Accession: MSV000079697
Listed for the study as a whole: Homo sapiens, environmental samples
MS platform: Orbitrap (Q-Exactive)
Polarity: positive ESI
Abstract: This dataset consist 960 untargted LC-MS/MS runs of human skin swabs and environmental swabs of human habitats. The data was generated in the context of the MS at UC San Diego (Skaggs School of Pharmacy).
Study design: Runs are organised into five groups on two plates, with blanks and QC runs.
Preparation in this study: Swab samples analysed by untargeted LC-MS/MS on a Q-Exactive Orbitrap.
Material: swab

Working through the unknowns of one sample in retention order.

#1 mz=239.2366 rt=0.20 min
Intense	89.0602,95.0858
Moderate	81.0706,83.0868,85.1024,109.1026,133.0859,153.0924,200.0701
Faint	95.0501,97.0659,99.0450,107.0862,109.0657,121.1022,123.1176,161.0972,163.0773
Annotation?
Composition C16H31O+; not identified further. A better scan would help confirm this.

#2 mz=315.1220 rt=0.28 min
Intense	149.0595 [C9H9O2+]
Moderate	105.0338 [C7H5O+]
Faint	95.9366,139.9852,150.0628
What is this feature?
Likely Diethylene glycol dibenzoate, O=C(OCCOCCOC(=O)c1ccccc1)c1ccccc1 or a close isomer (C18H18O5, [M+H]+).
Chance of each structure for C18H18O5 [M+H]+: Diethylene glycol dibenzoate, O=C(OCCOCCOC(=O)c1ccccc1)c1ccccc1 (42%) | none of these (58%)

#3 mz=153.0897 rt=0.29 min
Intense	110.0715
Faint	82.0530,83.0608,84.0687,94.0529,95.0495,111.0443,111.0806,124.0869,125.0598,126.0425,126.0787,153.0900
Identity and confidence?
Likely formula C9H12O2 ([M+H]+, ion C9H13O2+).

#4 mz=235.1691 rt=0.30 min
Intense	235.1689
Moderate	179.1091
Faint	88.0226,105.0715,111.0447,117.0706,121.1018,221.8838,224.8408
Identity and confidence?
Tentative composition C15H23O2+.

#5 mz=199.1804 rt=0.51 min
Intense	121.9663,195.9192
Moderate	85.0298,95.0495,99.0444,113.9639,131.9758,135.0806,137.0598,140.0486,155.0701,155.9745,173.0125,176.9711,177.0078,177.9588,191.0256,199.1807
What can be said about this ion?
Tentative composition C11H23N2O+. This ion alone may not settle the call. Some main peaks are unassigned, so the spectrum may be mixed.

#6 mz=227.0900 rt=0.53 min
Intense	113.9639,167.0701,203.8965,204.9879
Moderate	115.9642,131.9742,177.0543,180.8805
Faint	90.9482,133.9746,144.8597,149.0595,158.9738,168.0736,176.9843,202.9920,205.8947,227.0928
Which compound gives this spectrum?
Composition C11H15O5+; not identified further. A better scan would help confirm this. Some main peaks are unassigned, so the spectrum may be mixed.

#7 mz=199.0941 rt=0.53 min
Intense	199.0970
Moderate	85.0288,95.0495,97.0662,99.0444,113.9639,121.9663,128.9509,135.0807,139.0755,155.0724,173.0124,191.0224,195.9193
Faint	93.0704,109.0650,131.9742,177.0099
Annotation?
Not annotated.

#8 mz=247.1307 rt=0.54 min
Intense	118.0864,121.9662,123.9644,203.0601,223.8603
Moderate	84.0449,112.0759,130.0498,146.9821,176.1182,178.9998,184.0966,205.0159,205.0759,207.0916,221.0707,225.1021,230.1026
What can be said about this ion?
By mass alone: 130.0498 C5H8NO3+, 118.0864 C5H12NO2+, 112.0759 C6H10NO+, 84.0449 C4H6NO+. Commonly read as 84.0449 (glutamate or glutamine fragment), though other structures fit.

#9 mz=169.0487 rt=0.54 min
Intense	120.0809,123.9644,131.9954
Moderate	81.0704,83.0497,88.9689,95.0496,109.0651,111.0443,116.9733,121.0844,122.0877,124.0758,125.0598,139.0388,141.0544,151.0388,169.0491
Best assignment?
Mass differences fit H2O to 151.0388, CO to 141.0544, CO2 to 125.0598, C2H2O3 to 95.0496. By mass alone: 125.0598 C7H9O2+, 111.0443 C6H7O2+, 109.0651 C7H9O+, 95.0496 C6H7O+, 83.0497 C5H7O+, 81.0704 C6H9+.

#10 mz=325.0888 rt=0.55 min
Intense	192.0766,325.0891 [C13H18NaO8+ (precursor)]
Moderate	193.0802
Faint	85.0289 [C4H5O2+],86.0967,89.0600,104.1073,120.0808,136.0755,150.0663,178.9760,182.0812,184.0732,194.0558,194.0940,196.9871,198.9854,260.9068
Annotation?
Tentative composition C13H18NaO8+.

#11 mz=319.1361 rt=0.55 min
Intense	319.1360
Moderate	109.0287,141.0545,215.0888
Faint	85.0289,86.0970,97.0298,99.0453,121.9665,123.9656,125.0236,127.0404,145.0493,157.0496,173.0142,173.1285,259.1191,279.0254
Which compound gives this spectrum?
By mass alone: 141.0545 C7H9O3+, 125.0236 C6H5O3+, 109.0287 C6H5O2+, 86.0970 C5H12N+, 85.0289 C4H5O2+. Commonly read as 86.0970 (leucine or isoleucine immonium), though other structures fit.

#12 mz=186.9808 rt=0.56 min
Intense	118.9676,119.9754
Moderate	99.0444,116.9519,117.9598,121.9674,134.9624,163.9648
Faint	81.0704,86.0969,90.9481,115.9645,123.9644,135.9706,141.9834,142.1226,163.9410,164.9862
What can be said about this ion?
Reads as inorganic or metal-containing ion.

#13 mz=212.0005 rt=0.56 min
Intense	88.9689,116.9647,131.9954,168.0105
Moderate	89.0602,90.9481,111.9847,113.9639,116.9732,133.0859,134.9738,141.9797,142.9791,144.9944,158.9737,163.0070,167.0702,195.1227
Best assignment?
Reads as iron adduct ion (FeC7H10NO3+).

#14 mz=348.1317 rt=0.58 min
Intense	303.1084 [C14H15N4O4+ (loss of CH3NO)],348.1297 [C15H18N5O5+ (precursor)]
Moderate	216.0882 [C10H10N5O+]
Faint	86.0969 [C5H12N+],120.0822,173.1307,176.0815 [C9H10N3O+],188.0844 [C12H12O2+•],201.1234,203.0920,214.0612 [C11H8N3O2+],231.0912,233.0728,259.0816,264.9998,277.0979,288.0173,304.1110
Identity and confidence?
Likely Kinetin Riboside, OCC1OC(n2cnc3c(NCc4ccco4)ncnc32)C(O)C1O or a close isomer (C15H17N5O5, [M+H]+).
Chance of each structure for C15H17N5O5 [M+H]+: Kinetin Riboside, OCC1OC(n2cnc3c(NCc4ccco4)ncnc32)C(O)C1O (46%) | CC#Cc1nc(N)c2c(C(N)=O)cn(C3OC(CO)C(O)C3O)c2n1 (6%) | none of these (48%)

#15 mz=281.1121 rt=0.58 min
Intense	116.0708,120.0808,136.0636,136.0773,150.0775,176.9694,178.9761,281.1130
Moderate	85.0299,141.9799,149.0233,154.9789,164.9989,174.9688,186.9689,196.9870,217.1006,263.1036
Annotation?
By mass alone: 150.0775 C6H8N5+, 120.0808 C8H10N+, 116.0708 C5H10NO2+. Commonly read as 120.0808 (phenylalanine immonium), though other structures fit.
